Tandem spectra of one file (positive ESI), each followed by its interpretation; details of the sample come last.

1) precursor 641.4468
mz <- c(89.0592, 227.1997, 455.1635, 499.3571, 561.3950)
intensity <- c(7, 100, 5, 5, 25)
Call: Likely CCCCCCCCCCCC(=O)OCCOCCOCCOCCOCCOCCOCCOCCOCCOCCO or a close isomer (C32H64O12, [M+H]+). Likely class: Fatty Acyls. Observed at 9.8 min.
Ranked candidates for C32H64O12 [M+H]+: CCCCCCCCCCCC(=O)OCCOCCOCCOCCOCCOCCOCCOCCOCCOCCO: 0.74 | other: 0.26
Peaks: 89.0592 C4H9O2+ | 227.1997 C14H27O2+

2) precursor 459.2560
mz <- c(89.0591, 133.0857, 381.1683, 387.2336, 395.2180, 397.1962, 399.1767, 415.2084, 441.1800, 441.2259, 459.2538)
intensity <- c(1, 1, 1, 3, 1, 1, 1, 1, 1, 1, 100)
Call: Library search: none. No formula scored well. Fragments with one fitting formula: 133.0857 C6H13O3+, 89.0591 C4H9O2+. Commonly read as 133.0857 (polyethylene glycol unit), 89.0591 (polyethylene glycol unit), though other structures fit. Observed at 6.8 min.

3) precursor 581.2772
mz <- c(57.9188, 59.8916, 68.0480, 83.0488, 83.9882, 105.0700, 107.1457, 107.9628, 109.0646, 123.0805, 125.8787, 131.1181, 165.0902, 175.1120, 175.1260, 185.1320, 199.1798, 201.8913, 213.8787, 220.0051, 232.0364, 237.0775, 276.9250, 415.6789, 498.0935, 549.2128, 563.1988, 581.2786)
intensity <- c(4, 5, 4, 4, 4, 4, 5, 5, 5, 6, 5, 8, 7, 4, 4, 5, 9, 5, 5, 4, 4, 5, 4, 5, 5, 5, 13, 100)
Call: Ion formula C24H46NaO14+; adduct and structure open. Another ion of the same compound would help confirm this. Observed at 5.3 min.

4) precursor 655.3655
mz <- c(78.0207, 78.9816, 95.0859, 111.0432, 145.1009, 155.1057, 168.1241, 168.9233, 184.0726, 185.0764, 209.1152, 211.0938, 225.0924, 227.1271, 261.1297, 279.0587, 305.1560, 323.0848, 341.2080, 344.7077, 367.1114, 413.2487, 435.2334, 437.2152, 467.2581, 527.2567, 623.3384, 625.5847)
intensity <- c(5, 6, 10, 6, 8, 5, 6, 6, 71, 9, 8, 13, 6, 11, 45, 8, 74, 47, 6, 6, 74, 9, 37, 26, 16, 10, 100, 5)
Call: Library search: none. No formula scored well. Neutral losses: CH4O to 623.3384. Fragments with one fitting formula: 168.1241 C7H14N5+, 155.1057 C9H15O2+, 145.1009 C11H13+, 111.0432 C6H7O2+. Observed at 9.3 min.

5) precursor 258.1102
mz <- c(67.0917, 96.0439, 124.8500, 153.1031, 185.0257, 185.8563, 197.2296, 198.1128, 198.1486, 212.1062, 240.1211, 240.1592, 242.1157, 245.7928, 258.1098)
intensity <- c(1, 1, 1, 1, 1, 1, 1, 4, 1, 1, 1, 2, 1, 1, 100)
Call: Ion formula C8H21NO6P+; adduct and structure open. A better scan would help confirm this. Observed at 0.6 min.

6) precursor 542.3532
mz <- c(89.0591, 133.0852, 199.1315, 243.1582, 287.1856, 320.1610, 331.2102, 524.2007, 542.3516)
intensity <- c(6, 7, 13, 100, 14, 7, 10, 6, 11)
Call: C25H52NO11+; most likely C25H48O11 as [M+NH4]+. No structure assigned. A better scan would help confirm this. Observed at 6.9 min.
Ranked candidates for C25H48O11 [M+NH4]+: O=C(O)CCCCCCCCCC(=O)OCCOCCOCCOCCOCCOCCOCCO (in silico): 0.15 | other: 0.85
Peaks: 89.0591 C4H9O2+ | 133.0852 C6H13O3+ | 199.1315 C11H19O3+ | 243.1582 C13H23O4+ | 542.3516 precursor

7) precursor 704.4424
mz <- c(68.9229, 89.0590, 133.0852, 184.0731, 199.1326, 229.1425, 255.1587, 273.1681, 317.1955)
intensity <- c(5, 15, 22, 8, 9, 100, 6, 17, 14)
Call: C32H66NO15+; most likely C32H62O15 as [M+NH4]+. No structure assigned. Observed at 6.7 min.
Ranked candidates for C32H62O15 [M+NH4]+: O=C(O)CCCCCCCCC(=O)OCCOCCOCCOCCOCCOCCOCCOCCOCCOCCOCCO (in silico): 0.12 | O=C(CCCCCCCCC(=O)OCCOCCOCCOCCOCCOCCO)OCCOCCOCCOCCOCCO (in silico): 0.04 | other: 0.84
Peaks: 89.0590 C4H9O2+ | 133.0852 C6H13O3+ | 199.1326 C11H19O3+ | 229.1425 C12H21O4+ | 255.1587 C14H23O4+ | 273.1681 C14H25O5+ | 317.1955 C16H29O6+

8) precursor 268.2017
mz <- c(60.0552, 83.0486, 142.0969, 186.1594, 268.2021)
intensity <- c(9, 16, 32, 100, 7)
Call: Tentative composition C14H26N3O2+. Observed at 6.7 min.
Peaks: 83.0486 C5H7O+ | 142.0969 C6H12N3O+ | 186.1594 C9H20N3O+ loss of C5H6O | 268.2021 precursor

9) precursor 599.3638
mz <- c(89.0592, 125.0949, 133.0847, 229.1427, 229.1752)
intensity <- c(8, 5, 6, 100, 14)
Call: Tentative composition C28H55O13+. Another ion of the same compound would help confirm this. Observed at 7.2 min.
Peaks: 89.0592 C4H9O2+ | 125.0949 C8H13O+ | 133.0847 C6H13O3+ | 229.1427 C12H21O4+

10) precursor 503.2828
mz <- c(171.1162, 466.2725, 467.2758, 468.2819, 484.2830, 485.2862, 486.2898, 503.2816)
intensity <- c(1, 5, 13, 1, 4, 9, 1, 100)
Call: Tentative composition C23H44NaO10+. Another ion of the same compound would help confirm this. Observed at 6.3 min.

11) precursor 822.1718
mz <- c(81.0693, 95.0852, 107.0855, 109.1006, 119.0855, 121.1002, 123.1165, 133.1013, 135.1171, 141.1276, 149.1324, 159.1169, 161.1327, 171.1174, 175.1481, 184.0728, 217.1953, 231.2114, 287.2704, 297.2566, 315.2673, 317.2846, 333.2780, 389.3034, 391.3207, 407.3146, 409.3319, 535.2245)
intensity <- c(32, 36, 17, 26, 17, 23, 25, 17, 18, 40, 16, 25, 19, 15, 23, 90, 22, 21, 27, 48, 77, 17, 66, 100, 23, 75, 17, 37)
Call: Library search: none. No formula scored well. Fragments with one fitting formula: 123.1165 C9H15+, 121.1002 C9H13+, 119.0855 C9H11+, 109.1006 C8H13+, 107.0855 C8H11+, 95.0852 C7H11+, 81.0693 C6H9+. Observed at 9.0 min.

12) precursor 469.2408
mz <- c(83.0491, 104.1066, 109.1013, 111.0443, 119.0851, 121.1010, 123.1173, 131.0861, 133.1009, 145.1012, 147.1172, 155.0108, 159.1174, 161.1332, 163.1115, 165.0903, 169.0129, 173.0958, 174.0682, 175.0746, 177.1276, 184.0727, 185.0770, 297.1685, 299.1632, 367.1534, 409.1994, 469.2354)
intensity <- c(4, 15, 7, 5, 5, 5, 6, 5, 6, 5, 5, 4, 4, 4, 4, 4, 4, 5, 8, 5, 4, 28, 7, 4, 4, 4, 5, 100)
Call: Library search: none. No formula scored well. Fragments with one fitting formula: 165.0903 C10H13O2+, 163.1115 C11H15O+, 133.1009 C10H13+, 121.1010 C9H13+, 119.0851 C9H11+, 104.1066 C5H14NO+, 83.0491 C5H7O+. Commonly read as 104.1066 (choline), though other structures fit. Observed at 8.8 min.

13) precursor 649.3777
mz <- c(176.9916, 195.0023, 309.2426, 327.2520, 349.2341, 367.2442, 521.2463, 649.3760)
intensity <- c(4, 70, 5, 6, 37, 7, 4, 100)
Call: Tentative composition C30H58NaO13+. Another ion of the same compound would help confirm this. Observed at 8.3 min.

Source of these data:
Source given for the study: environmental samples
MS platform: LTQ Orbitrap Elite
Material: seawater or river water
Extract: PPL solid-phase extraction
Method: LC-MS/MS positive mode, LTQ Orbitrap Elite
Latitude and longitude as deposited: 32.58 N, 117.13 W
Site: Imperial Beach
Setting: surf zone
Dataset: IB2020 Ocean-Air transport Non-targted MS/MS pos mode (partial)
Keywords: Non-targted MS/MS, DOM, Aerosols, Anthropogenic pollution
